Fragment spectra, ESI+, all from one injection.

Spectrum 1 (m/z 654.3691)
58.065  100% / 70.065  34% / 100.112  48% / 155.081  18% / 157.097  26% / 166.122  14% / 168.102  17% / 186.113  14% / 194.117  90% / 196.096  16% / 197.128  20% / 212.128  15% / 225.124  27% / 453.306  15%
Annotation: Best ion formula, uncertain: C31H52N5O10+. Confidence 0.51. tR 12 s.
Annotated peaks: m/z 225.124 C11H17N2O3+ | m/z 212.128 C11H18NO3+ | m/z 197.128 C10H17N2O2+ | m/z 196.096 C10H14NO3+ | m/z 194.117 C11H16NO2+ | m/z 186.113 C9H16NO3+ | m/z 168.102 C9H14NO2+ | m/z 166.122 C10H16NO+ | m/z 157.097 C7H13N2O2+ | m/z 155.081 C7H11N2O2+ | m/z 100.112 C6H14N+ | m/z 70.065 C4H8N+ | m/z 58.065 C3H8N+

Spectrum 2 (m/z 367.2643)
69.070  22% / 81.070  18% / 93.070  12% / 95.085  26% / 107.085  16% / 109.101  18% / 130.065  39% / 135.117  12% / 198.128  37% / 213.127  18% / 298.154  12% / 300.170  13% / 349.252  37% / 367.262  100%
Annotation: Fragments with one fitting formula: 135.117 C10H15+, 130.065 C9H8N+, 109.101 C8H13+, 107.085 C8H11+, 95.085 C7H11+, 93.070 C7H9+, 81.070 C6H9+, 69.070 C5H9+. Possible markers: 130.065 (indole methylene). tR 13 s.

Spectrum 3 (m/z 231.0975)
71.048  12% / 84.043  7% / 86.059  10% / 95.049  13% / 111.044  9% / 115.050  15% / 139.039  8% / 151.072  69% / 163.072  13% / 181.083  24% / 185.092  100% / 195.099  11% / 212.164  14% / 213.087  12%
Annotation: Best ion formula, uncertain: C9H15N2O5+. Confidence 0.89. tR 29 s.
Annotated peaks: m/z 213.087 C9H13N2O4+ loss of H2O | m/z 185.092 C8H13N2O3+ loss of CH2O2 | m/z 139.039 C7H7O3+ loss of C2H8N2O2 | m/z 115.050 C4H7N2O2+ | m/z 111.044 C6H7O2+ | m/z 95.049 C6H7O+ | m/z 86.059 C4H8NO+ | m/z 84.043 C4H6NO+ | m/z 71.048 C4H7O+

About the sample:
Organism or sample type: Alternaria
Mass spectrometer: Q Exactive
Material: fungal culture extract
Method: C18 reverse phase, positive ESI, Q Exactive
Time: 3 weeks
Extract: ethyl acetate
Dataset: Chemical and Genetic Fungal Diversity
Keywords: LCMS, ALTERNARIA
